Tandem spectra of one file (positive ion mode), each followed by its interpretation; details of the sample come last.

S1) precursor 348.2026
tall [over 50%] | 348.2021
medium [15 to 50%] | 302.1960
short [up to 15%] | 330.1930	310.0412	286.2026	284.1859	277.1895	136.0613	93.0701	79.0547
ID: Mass differences fit H2O to 330.1930, CH2O2 to 302.1960, CH2O2 + H2O to 284.1859. Small ions: 93.0701 C7H9+, 79.0547 C6H7+. It comes off at 144 s.

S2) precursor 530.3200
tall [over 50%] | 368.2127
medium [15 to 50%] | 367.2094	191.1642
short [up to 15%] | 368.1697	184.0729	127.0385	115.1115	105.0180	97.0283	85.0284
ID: Small ions: 105.0180 C3H5O4+, 85.0284 C4H5O2+. Tentative formulas, best first: C27H45N3NaO6+ (score 0.15, explains 93%). It comes off at 158 s.

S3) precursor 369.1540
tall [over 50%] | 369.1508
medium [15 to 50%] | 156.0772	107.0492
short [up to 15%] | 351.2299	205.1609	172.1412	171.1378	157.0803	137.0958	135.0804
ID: Small ions: 135.0804 C9H11O+, 107.0492 C7H7O+. It comes off at 158 s.

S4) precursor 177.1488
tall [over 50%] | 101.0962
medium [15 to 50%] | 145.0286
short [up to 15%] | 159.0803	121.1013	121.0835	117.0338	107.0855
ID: C9H21O3+; most likely C9H20O3 as [M+H]+. No structure assigned. Estimated probability 0.71. It comes off at 167 s.
Annotated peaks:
  101.0962: C6H13O+ (loss of C3H8O2)
  107.0855: C8H11+ (loss of CH10O3)
Candidates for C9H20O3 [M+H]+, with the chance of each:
  6% CCCOCCCOC(C)CO (in silico)
  4% 1-(1-propoxypropan-2-yloxy)propan-2-ol, CCCOCC(C)OCC(C)O
  90% other

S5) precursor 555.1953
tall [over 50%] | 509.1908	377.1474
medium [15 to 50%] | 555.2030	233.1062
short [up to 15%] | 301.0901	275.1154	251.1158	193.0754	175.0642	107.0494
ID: Mass differences fit CH2O2 to 509.1908. Small ions: 107.0494 C7H7O+. It comes off at 140 s.

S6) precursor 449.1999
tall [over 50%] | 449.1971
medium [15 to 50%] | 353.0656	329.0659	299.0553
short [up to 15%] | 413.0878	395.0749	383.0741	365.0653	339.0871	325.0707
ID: Ion formula C18H34NaO11+; adduct and structure open. Another ion of the same compound would help confirm this. Some main peaks are unassigned, so the spectrum may be mixed. It comes off at 135 s.

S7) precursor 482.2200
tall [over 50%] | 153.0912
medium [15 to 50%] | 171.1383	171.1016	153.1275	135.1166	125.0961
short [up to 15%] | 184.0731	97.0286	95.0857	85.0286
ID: Small ions: 171.1383 C10H19O2+, 171.1016 C9H15O3+, 153.1275 C10H17O+, 135.1166 C10H15+, 125.0961 C8H13O+, 97.0286 C5H5O2+, 95.0857 C7H11+, 85.0286 C4H5O2+. Tentative formulas, best first: C27H32NO7+ (score 0.20, explains 95%). It comes off at 142 s.

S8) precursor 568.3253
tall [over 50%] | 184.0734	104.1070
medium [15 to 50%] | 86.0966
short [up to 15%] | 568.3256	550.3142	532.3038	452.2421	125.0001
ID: A weak lead: PC 18:1;O2, C26H50NO10P, [M+H]+. Estimated probability 0.83. It comes off at 178 s.
Annotated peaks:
  86.0966: C5H12N+
  104.1070: C5H14NO+
  125.0001: C2H6O4P+
  184.0734: C5H15NO4P+
  452.2421: C20H39NO8P+
  532.3038: C26H47NO8P+ (loss of 2 H2O)
  550.3142: C26H49NO9P+ (loss of H2O)
  568.3256: C26H51NO10P+ precursor

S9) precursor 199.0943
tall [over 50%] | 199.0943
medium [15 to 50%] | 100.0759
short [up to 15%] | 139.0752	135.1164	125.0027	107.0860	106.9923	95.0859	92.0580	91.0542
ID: No annotation. It comes off at 159 s.

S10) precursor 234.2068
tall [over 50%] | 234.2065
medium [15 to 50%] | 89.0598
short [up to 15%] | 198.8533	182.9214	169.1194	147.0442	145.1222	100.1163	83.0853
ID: Best ion formula, uncertain: C12H28NO3+. Estimated probability 0.72. It comes off at 145 s.
Annotated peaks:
  83.0853: C6H11+
  145.1222: C8H17O2+ (loss of C4H11NO)
  234.2065: C12H28NO3+ precursor

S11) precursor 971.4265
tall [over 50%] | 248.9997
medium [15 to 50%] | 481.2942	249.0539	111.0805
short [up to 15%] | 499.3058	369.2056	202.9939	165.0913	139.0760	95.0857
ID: Small ions: 139.0760 C8H11O2+, 111.0805 C7H11O+, 95.0857 C7H11+. It comes off at 185 s.

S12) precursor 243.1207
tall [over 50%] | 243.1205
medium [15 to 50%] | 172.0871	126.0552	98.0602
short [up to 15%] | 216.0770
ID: Small ions: 98.0602 C5H8NO+. It comes off at 170 s.

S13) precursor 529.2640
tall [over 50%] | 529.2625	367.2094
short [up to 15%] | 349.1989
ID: Mass differences fit C6H10O5 to 367.2094, C6H12O6 to 349.1989. It comes off at 167 s.

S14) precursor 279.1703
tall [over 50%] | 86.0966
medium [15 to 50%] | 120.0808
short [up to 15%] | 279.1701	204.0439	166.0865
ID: [M+H]+ of C15H22N2O3; a weak lead is H-Leu-Phe-OH, CC(C)CC(N)C(=O)NC(Cc1ccccc1)C(=O)O or something close to it. Likely class: Carboxylic acids and derivatives. Estimated probability 0.53. It comes off at 138 s.
Annotated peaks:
  86.0966: C5H12N+
  120.0808: C8H10N+
  166.0865: C9H12NO2+
  279.1701: C15H23N2O3+ precursor
Candidates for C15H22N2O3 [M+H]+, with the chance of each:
  53% H-Leu-Phe-OH, CC(C)CC(N)C(=O)NC(Cc1ccccc1)C(=O)O
  6% H-Ile-Phe, CCC(C)C(N)C(=O)NC(Cc1ccccc1)C(=O)O
  41% other

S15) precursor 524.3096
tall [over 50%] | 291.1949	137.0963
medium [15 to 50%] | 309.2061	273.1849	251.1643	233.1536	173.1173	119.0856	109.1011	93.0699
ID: Small ions: 173.1173 C9H17O3+, 137.0963 C9H13O+, 119.0856 C9H11+, 109.1011 C8H13+, 93.0699 C7H9+. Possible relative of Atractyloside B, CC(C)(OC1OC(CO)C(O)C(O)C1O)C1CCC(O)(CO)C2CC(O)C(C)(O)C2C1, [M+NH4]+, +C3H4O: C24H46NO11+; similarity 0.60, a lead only. It comes off at 150 s.

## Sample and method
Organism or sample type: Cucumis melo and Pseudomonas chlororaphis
Acquired on: Q Exactive
Preparation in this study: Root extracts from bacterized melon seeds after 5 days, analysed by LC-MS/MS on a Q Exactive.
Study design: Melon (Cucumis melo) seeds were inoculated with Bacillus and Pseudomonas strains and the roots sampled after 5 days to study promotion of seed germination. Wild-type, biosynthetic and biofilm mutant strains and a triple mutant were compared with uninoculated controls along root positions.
Sample metadata: setting: root position: mitad; material: seed root; time: 5 days
Study: Bacterized roots 3
